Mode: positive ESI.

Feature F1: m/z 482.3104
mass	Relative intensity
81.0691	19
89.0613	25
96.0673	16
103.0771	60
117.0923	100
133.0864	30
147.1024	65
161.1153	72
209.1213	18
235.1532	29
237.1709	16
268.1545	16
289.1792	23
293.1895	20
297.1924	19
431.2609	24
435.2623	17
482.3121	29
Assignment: By mass alone: 103.0771 C5H11O2+, 89.0613 C4H9O2+. RT 4.8 min.

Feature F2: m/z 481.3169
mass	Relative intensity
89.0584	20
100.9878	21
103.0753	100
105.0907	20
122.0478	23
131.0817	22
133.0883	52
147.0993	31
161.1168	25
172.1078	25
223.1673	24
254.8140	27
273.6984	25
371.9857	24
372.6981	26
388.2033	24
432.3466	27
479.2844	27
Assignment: By mass alone: 105.0907 C5H13O2+, 89.0584 C4H9O2+. RT 5.6 min.

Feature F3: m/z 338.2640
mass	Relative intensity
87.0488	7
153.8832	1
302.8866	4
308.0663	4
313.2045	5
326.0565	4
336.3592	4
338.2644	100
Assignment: Ion formula probably C18H37NNaO3+. Another ion of the same compound would help confirm this. RT 6.0 min.

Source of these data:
Species: Homo sapiens
Instrument: maXis
Extract: ethanol-water 1:1
Method: C18 reverse phase, ESI positive, maXis
Material: facial skin swab
Clinical group: healthy
Study: Shiseido skin samples
Tags: skin, beauty products
MassIVE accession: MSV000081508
